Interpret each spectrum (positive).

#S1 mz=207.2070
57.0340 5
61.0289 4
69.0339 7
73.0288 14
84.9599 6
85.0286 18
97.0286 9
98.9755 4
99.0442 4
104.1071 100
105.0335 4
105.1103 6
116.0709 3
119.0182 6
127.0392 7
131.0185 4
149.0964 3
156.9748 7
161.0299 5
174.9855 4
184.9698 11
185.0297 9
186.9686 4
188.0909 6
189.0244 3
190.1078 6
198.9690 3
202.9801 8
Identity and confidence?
Possibly a dimer of the ion at 104.1071. Fragments with one fitting formula: 104.1071 C5H14NO+. Possible markers: 104.1071 (choline). RT = 0.3 min

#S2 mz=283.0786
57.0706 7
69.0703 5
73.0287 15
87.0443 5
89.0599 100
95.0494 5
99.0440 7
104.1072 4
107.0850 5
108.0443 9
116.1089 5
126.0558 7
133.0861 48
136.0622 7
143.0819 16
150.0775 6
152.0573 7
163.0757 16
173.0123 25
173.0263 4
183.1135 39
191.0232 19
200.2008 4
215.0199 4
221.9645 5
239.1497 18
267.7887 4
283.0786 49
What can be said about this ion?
Best ion formula, uncertain: C11H16NaO7+. Another ion of the same compound would help confirm this. RT = 0.5 min.
Annotated peaks: 57.0706 C4H9+ | 69.0703 C5H9+ | 73.0287 C3H5O2+ | 87.0443 C4H7O2+ | 89.0599 C4H9O2+ | 95.0494 C6H7O+ | 99.0440 C5H7O2+ | 107.0850 C8H11+ | 133.0861 C6H13O3+ | 163.0757 C10H11O2+ | 283.0786 C11H16NaO7+ (precursor)

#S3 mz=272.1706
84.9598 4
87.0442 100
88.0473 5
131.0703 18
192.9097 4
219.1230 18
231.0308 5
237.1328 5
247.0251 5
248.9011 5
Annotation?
Best ion formula, uncertain: C10H26NO7+. Another ion of the same compound would help confirm this. RT = 0.8 min.
Annotated peaks: 87.0442 C4H7O2+ | 131.0703 C6H11O3+ | 219.1230 C10H19O5+ (2 H2O + NH3 lost) | 237.1328 C10H21O6+ (H2O + NH3 lost)

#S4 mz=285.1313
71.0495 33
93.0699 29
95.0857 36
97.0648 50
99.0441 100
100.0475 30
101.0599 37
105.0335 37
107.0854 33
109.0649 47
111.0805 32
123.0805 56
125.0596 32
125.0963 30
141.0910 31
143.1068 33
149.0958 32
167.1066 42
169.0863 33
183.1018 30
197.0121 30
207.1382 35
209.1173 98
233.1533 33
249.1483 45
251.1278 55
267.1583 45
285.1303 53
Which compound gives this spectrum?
Formula candidates: C14H21O6+ 0.77. If right, neutral C14H20O6, [M+H]+. If C14H21O6+: fragment formulas: 209.1173 C12H17O3+, 207.1382 C13H19O2+, 183.1018 C10H15O3+, 169.0863 C9H13O3+, 167.1066 C10H15O2+, 149.0958 C10H13O+, 143.1068 C8H15O2+, 141.0910 C8H13O2+, 125.0963 C8H13O+, 125.0596 C7H9O2+, 123.0805 C8H11O+, 111.0805 C7H11O+, 109.0649 C7H9O+, 107.0854 C8H11+, 105.0335 C7H5O+, 101.0599 C5H9O2+, 99.0441 C5H7O2+, 97.0648 C6H9O+, 95.0857 C7H11+, 93.0699 C7H9+, 71.0495 C4H7O+. RT = 2.3 min

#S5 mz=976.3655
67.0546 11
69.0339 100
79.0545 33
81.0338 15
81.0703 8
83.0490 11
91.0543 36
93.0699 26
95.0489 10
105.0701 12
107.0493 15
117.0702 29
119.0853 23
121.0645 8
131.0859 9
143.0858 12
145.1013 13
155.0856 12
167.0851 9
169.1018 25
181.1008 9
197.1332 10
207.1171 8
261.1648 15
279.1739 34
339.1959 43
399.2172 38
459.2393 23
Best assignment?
Fragments with one fitting formula: 169.1018 C13H13+, 155.0856 C12H11+, 145.1013 C11H13+, 143.0858 C11H11+, 131.0859 C10H11+, 119.0853 C9H11+, 117.0702 C9H9+, 105.0701 C8H9+, 93.0699 C7H9+, 91.0543 C7H7+, 81.0703 C6H9+, 81.0338 C5H5O+, 79.0545 C6H7+, 69.0339 C4H5O+, 67.0546 C5H7+. Possible markers: 91.0543 (benzyl or tropylium). RT = 3.2 min

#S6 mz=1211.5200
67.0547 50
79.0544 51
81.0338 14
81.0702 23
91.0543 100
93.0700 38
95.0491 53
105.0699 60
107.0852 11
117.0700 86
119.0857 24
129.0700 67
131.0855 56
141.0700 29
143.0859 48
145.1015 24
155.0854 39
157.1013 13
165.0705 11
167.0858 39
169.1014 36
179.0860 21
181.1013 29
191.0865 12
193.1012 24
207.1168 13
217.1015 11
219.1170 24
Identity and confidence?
Fragments with one fitting formula: 169.1014 C13H13+, 157.1013 C12H13+, 155.0854 C12H11+, 145.1015 C11H13+, 143.0859 C11H11+, 141.0700 C11H9+, 131.0855 C10H11+, 129.0700 C10H9+, 119.0857 C9H11+, 117.0700 C9H9+, 107.0852 C8H11+, 105.0699 C8H9+, 93.0700 C7H9+, 91.0543 C7H7+, 81.0702 C6H9+, 81.0338 C5H5O+, 79.0544 C6H7+, 67.0547 C5H7+. Possible markers: 91.0543 (benzyl or tropylium). RT = 4.0 min

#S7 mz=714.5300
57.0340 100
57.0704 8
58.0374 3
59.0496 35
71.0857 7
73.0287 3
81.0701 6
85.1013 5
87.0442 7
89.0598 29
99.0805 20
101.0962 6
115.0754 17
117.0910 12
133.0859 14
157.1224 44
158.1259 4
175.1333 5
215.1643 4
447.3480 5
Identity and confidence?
Ion C36H76NO12+, likely [M+NH4]+ of C36H72O12; structure open. RT = 4.6 min.
Chance of each structure for C36H72O12 [M+NH4]+: 0.05 C=CCOC(C)COC(C)COC(C)COC(C)COC(C)COC(C)COC(C)COC(C)COC(C)COC(C)COC(C)CO (in silico) | 0.05 C=CCOCC(C)OCC(C)OCC(C)OCC(C)OCC(C)OCC(C)OCC(C)OCC(C)OCC(C)OCC(C)OCC(C)O (in silico) | 0.90 something else
Annotated peaks: 57.0340 C3H5O+ | 57.0704 C4H9+ | 59.0496 C3H7O+ | 71.0857 C5H11+ | 81.0701 C6H9+ | 85.1013 C6H13+ | 87.0442 C4H7O2+ | 89.0598 C4H9O2+ | 99.0805 C6H11O+ | 101.0962 C6H13O+ | 115.0754 C6H11O2+ | 117.0910 C6H13O2+ | 133.0859 C6H13O3+ | 157.1224 C9H17O2+ | 175.1333 C9H19O3+ | 215.1643 C12H23O3+

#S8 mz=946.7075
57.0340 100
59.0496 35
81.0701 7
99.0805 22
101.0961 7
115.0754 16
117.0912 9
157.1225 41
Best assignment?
Best ion formula, uncertain: C48H100NO16+. A better scan would help confirm this. RT = 5.2 min.
Chance of each structure for C48H96O16 [M+NH4]+: 0.20 CCCCCCCCC=CCCCCCCCCOCCOCCOCCOCCOCCOCCOCCOCCOCCOCCOCCOCCOCCOCCOCCO | 0.80 something else
Annotated peaks: 57.0340 C3H5O+ | 59.0496 C3H7O+ | 81.0701 C6H9+ | 99.0805 C6H11O+ | 101.0961 C6H13O+ | 115.0754 C6H11O2+ | 117.0912 C6H13O2+ | 157.1225 C9H17O2+

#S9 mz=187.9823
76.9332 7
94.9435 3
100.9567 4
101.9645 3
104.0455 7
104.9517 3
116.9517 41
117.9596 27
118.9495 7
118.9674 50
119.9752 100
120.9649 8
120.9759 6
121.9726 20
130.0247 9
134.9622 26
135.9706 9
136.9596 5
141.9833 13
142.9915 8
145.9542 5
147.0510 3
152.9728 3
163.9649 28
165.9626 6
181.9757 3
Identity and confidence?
Likely inorganic or metal-containing ion. RT = 6.0 min

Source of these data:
Organism: Homo sapiens
MS platform: Q Exactive
Sample metadata: method: C18 reverse phase, positive ESI, Q Exactive; time: day 4; extract: ethanol-water (9:1); material: arm skin swab
